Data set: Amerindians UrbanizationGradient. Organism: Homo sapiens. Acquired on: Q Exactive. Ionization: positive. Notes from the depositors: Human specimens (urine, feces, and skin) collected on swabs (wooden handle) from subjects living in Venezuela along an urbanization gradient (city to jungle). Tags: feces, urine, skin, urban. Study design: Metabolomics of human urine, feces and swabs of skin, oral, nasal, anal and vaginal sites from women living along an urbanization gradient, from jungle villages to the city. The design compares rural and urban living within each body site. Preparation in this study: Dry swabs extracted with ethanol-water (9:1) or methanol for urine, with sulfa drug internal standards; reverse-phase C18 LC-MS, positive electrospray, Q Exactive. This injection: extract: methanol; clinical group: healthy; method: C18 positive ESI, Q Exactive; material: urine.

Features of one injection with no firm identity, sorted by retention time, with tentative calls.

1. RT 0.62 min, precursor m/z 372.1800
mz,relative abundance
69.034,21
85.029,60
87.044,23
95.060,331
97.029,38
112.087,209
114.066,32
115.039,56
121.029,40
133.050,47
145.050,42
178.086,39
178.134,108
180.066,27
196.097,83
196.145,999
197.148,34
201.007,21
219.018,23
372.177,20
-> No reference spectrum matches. Formula: undetermined. By mass alone: 115.039 C5H7O3+, 112.087 C5H10N3+, 95.060 C5H7N2+, 85.029 C4H5O2+.

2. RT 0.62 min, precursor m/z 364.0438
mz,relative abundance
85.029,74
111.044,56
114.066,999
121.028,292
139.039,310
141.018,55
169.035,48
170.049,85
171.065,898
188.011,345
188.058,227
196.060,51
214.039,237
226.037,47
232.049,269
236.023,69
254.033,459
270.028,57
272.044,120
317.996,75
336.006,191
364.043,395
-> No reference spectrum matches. Formula candidates: C11H14N3O9S+ (score 0.45, explains 92%). Mass differences fit C6H8O6 to 188.011. By mass alone: 85.029 C4H5O2+.

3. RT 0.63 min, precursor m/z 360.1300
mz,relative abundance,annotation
85.029,32,
86.097,32,
114.066,47,
116.071,27,
120.081,51,C8H10N+
121.029,22,
124.076,22,
138.091,132,C8H12NO+
141.018,32,
156.077,22,
165.102,30,
166.086,219,C9H12NO2+ loss of C6H10O7
183.113,63,
184.097,999,C9H14NO3+ loss of C6H8O6
185.081,55,C9H13O4+ loss of C6H9NO5
185.100,44,
360.129,66,C15H22NO9+ (precursor)
-> C15H22NO9+; most likely C15H21NO9 as [M+H]+. No structure assigned. Class: Organooxygen compounds. (p = 0.82)
